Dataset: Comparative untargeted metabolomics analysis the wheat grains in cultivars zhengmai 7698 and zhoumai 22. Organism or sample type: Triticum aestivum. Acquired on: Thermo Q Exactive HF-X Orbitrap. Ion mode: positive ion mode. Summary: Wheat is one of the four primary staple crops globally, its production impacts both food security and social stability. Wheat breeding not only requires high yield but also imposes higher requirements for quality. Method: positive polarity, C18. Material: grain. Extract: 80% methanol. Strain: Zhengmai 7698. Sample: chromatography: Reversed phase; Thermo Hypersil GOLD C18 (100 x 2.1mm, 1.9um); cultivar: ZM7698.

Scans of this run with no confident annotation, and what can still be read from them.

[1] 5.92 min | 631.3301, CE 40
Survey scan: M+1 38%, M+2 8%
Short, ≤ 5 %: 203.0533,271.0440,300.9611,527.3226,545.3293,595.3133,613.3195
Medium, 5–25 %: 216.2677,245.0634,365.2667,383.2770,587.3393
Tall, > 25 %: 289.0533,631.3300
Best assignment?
C29H52NaO13+; most likely C29H52O13 as [M+Na]+. No structure assigned. Estimated probability 0.72.
Peaks: 203.0533 C6H12NaO6+; 245.0634 C8H14NaO7+; 271.0440 C9H12NaO8+; 289.0533 C9H14NaO9+; 365.2667 C20H38NaO4+; 383.2770 C20H40NaO5+; 545.3293 C26H50NaO10+ (loss of C3H2O3); 587.3393 C28H52NaO11+ (loss of CO2); 613.3195 C29H50NaO12+ (loss of H2O); 631.3300 precursor

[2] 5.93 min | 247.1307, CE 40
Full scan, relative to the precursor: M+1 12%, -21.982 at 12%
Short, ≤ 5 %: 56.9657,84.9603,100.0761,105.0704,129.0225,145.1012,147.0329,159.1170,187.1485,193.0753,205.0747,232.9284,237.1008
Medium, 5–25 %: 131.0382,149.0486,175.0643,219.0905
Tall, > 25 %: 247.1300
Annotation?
C13H20NaO3+; most likely C13H20O3 as [M+Na]+. No structure assigned.

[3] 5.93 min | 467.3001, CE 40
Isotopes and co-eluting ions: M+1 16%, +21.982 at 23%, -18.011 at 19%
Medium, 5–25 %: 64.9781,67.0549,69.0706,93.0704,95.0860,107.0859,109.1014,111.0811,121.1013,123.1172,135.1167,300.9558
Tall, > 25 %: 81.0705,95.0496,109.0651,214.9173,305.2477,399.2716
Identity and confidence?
Tentative composition C26H43O7+. Another ion of the same compound would help confirm this. Estimated probability 0.89.
Peaks: 67.0549 C5H7+; 69.0706 C5H9+; 81.0705 C6H9+; 93.0704 C7H9+; 95.0496 C6H7O+; 95.0860 C7H11+; 107.0859 C8H11+; 109.0651 C7H9O+; 109.1014 C8H13+; 111.0811 C7H11O+; 121.1013 C9H13+; 123.1172 C9H15+; 135.1167 C10H15+; 305.2477 C20H33O2+

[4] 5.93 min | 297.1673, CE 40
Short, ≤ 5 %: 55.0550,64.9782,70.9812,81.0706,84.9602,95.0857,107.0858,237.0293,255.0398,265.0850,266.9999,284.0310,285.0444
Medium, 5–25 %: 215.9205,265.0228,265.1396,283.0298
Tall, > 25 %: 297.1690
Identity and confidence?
Tentative composition C14H26NaO5+. This spectrum alone may not be enough to confirm it. The spectrum may be mixed.

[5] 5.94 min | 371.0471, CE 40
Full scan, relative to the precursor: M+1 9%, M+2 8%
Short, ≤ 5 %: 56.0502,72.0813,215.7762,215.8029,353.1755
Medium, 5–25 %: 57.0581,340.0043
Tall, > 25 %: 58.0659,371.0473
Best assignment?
Fragments with one fitting formula: 72.0813 C4H10N+, 58.0659 C3H8N+, 56.0502 C3H6N+. Formula: undetermined. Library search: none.

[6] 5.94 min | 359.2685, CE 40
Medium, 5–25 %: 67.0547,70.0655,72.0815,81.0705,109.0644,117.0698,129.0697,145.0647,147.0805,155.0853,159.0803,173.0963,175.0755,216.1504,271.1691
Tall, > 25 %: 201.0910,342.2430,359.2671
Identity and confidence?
Losses from the precursor: NH3 to 342.2430. Candidate ion formulas, none certain: C22H35N2O2+ 0.95. If right, neutral C22H34N2O2, [M+H]+. If C22H35N2O2+: main product ions: 342.2430 C22H32NO2+, 271.1691 C18H23O2+, 201.0910 C13H13O2+, 175.0755 C11H11O2+, 173.0963 C12H13O+, 159.0803 C11H11O+, 155.0853 C12H11+, 147.0805 C10H11O+, 145.0647 C10H9O+, 129.0697 C10H9+, 117.0698 C9H9+, 109.0644 C7H9O+, 81.0705 C6H9+, 72.0815 C4H10N+, 70.0655 C4H8N+, 67.0547 C5H7+. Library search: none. The spectrum may be mixed.

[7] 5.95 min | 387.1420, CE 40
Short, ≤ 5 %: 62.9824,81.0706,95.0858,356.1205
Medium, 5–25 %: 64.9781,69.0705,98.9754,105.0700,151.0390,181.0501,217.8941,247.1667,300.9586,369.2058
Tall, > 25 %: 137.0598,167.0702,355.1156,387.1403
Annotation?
Losses from the precursor: CH4O to 355.1156. Fragments with one fitting formula: 105.0700 C8H9+, 95.0858 C7H11+, 81.0706 C6H9+, 69.0705 C5H9+. Formula: undetermined. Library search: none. The spectrum may be mixed.

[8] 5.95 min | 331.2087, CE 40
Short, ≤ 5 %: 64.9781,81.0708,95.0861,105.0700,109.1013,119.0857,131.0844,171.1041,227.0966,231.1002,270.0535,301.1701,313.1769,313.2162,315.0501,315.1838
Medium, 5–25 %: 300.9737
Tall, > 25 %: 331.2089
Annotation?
Fragments with one fitting formula: 119.0857 C9H11+, 109.1013 C8H13+, 105.0700 C8H9+, 95.0861 C7H11+, 81.0708 C6H9+. Formula: undetermined. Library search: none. The spectrum may be mixed.

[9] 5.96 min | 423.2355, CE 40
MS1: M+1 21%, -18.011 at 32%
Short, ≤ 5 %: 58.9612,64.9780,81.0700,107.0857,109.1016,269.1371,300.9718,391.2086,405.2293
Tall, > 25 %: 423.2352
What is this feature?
C21H36NaO7+; most likely C21H36O7 as [M+Na]+. No structure assigned. Estimated probability 0.82.
Peaks: 81.0700 C6H9+; 107.0857 C8H11+; 109.1016 C8H13+; 269.1371 C12H22NaO5+; 391.2086 C20H32NaO6+ (loss of CH4O); 423.2352 precursor

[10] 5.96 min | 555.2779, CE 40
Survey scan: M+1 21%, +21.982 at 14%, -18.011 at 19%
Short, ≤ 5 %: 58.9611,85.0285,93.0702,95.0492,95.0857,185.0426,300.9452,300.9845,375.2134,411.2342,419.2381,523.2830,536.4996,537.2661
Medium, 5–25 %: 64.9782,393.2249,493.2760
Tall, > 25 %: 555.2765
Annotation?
Tentative composition C26H44NaO11+. A better scan would help confirm this.

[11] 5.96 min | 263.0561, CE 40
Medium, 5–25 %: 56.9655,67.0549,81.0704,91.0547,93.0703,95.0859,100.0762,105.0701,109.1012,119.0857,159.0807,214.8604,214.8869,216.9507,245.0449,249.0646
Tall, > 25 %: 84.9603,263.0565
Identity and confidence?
Fragments with one fitting formula: 105.0701 C8H9+, 100.0762 C5H10NO+, 93.0703 C7H9+, 91.0547 C7H7+, 67.0549 C5H7+. Formula: undetermined. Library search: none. The spectrum may be mixed.

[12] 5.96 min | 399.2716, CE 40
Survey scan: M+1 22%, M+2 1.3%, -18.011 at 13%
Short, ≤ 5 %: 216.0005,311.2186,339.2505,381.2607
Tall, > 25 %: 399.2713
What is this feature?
Tentative composition C20H40NaO6+. Estimated probability 0.66.
Peaks: 311.2186 C16H32NaO4+ (loss of C4H8O2); 339.2505 C18H36NaO4+ (loss of C2H4O2); 381.2607 C20H38NaO5+ (loss of H2O); 399.2713 precursor

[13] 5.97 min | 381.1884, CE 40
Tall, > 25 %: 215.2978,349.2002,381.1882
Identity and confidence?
Tentative composition C18H30NaO7+. Another ion of the same compound would help confirm this. The spectrum may be mixed.

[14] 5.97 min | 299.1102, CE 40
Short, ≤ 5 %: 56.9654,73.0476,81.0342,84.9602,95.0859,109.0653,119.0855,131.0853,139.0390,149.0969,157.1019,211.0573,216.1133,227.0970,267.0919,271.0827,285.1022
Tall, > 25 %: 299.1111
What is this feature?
Tentative composition C12H20NaO7+. This spectrum alone may not be enough to confirm it. Estimated probability 0.82. The spectrum may be mixed.
Peaks: 81.0342 C5H5O+; 95.0859 C7H11+; 109.0653 C7H9O+; 119.0855 C9H11+; 131.0853 C10H11+; 139.0390 C7H7O3+; 149.0969 C10H13O+; 157.1019 C12H13+; 211.0573 C8H12NaO5+ (loss of C4H8O2); 299.1111 precursor
Structure candidates for C12H20O7 [M+Na]+, most likely first: Triethyl citrate, CCOC(=O)CC(O)(CC(=O)OCC)C(=O)OCC: 0.35; not listed: 0.65

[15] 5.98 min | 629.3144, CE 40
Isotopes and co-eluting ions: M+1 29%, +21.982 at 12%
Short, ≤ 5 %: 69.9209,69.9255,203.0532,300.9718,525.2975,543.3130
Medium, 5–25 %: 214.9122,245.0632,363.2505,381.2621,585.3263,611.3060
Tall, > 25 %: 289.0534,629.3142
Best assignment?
C29H50NaO13+; most likely C29H50O13 as [M+Na]+. No structure assigned. Estimated probability 0.72.
Peaks: 203.0532 C6H12NaO6+; 245.0632 C8H14NaO7+; 289.0534 C9H14NaO9+; 363.2505 C20H36NaO4+; 381.2621 C20H38NaO5+; 543.3130 C26H48NaO10+ (loss of C3H2O3); 585.3263 C28H50NaO11+ (loss of CO2); 611.3060 C29H48NaO12+ (loss of H2O); 629.3142 precursor

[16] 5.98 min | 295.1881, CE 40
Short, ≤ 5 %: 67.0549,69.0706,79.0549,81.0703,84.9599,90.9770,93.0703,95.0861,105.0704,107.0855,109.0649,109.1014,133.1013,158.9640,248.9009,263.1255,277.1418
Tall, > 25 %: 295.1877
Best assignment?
Fragments with one fitting formula: 109.1014 C8H13+, 95.0861 C7H11+, 93.0703 C7H9+, 81.0703 C6H9+, 79.0549 C6H7+, 69.0706 C5H9+, 67.0549 C5H7+. Formula: undetermined. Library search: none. The spectrum may be mixed.

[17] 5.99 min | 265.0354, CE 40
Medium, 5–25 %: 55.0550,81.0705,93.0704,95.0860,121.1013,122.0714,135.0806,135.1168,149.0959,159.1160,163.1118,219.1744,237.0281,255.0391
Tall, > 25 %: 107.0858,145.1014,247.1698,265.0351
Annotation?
Fragments with one fitting formula: 55.0550 C4H7+. Formula: undetermined. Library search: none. The spectrum may be mixed.

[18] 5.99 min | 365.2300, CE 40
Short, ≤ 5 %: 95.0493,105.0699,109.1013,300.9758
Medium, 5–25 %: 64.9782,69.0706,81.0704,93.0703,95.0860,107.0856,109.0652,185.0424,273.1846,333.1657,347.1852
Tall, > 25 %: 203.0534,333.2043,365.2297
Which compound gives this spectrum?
Tentative composition C19H34NaO5+. Possibly formed in the source. Estimated probability 0.59. The spectrum may be mixed.
Peaks: 69.0706 C5H9+; 81.0704 C6H9+; 93.0703 C7H9+; 95.0493 C6H7O+; 95.0860 C7H11+; 105.0699 C8H9+; 107.0856 C8H11+; 109.0652 C7H9O+; 109.1013 C8H13+; 185.0424 C6H10NaO5+; 273.1846 C18H25O2+ (loss of CH9NaO3); 333.2043 C18H30NaO4+ (loss of CH4O); 365.2297 precursor

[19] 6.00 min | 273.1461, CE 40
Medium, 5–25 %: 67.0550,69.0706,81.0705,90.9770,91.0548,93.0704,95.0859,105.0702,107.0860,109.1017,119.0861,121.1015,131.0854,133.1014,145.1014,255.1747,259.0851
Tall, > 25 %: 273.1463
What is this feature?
C15H22NaO3+; most likely C15H22O3 as [M+Na]+. No structure assigned. Estimated probability 0.90. The spectrum may be mixed.
Peaks: 67.0550 C5H7+; 69.0706 C5H9+; 81.0705 C6H9+; 91.0548 C7H7+; 93.0704 C7H9+; 95.0859 C7H11+; 105.0702 C8H9+; 107.0860 C8H11+; 109.1017 C8H13+; 119.0861 C9H11+; 121.1015 C9H13+; 131.0854 C10H11+; 133.1014 C10H13+; 145.1014 C11H13+; 273.1463 precursor

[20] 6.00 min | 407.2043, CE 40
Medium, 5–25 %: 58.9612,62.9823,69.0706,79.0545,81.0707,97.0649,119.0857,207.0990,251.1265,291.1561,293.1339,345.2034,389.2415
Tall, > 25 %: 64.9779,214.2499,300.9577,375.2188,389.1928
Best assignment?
Fragments with one fitting formula: 119.0857 C9H11+, 81.0707 C6H9+, 79.0545 C6H7+, 69.0706 C5H9+. Formula: undetermined. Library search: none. The spectrum may be mixed.

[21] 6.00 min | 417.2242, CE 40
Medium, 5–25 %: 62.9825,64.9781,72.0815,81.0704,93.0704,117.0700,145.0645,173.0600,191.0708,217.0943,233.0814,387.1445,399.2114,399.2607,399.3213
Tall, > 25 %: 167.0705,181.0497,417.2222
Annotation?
Fragments with one fitting formula: 117.0700 C9H9+, 93.0704 C7H9+, 81.0704 C6H9+, 72.0815 C4H10N+. Formula: undetermined. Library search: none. The spectrum may be mixed.

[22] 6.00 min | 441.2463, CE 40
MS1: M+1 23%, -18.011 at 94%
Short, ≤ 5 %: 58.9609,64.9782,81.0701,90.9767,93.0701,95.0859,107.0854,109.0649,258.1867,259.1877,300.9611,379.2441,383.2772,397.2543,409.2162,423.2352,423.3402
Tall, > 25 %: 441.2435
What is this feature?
Fragments with one fitting formula: 107.0854 C8H11+, 95.0859 C7H11+, 93.0701 C7H9+, 81.0701 C6H9+. Formula: undetermined. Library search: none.

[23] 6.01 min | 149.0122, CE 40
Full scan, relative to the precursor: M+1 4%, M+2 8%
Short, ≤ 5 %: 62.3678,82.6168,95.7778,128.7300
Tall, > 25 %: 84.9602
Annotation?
Likely calcium adduct ion: CaC3H9O4+. A better scan would help confirm this. Estimated probability 0.94.

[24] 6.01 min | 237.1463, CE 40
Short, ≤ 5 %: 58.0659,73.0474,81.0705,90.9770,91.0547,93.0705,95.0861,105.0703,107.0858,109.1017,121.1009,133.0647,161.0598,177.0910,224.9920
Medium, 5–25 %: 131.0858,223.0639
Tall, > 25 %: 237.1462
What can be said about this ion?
C12H22NaO3+; most likely C12H22O3 as [M+Na]+. No structure assigned. Estimated probability 0.78. The spectrum may be mixed.
Peaks: 81.0705 C6H9+; 91.0547 C7H7+; 93.0705 C7H9+; 95.0861 C7H11+; 105.0703 C8H9+; 107.0858 C8H11+; 109.1017 C8H13+; 121.1009 C9H13+; 131.0858 C10H11+; 237.1462 precursor

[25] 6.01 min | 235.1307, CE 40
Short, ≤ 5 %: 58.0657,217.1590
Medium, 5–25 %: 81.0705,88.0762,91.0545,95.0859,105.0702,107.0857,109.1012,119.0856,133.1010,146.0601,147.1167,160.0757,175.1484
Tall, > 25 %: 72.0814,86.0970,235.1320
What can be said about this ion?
Fragments with one fitting formula: 133.1010 C10H13+, 109.1012 C8H13+, 107.0857 C8H11+, 95.0859 C7H11+, 88.0762 C4H10NO+, 86.0970 C5H12N+, 81.0705 C6H9+, 72.0814 C4H10N+, 58.0657 C3H8N+. Formula: undetermined. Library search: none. The spectrum may be mixed.
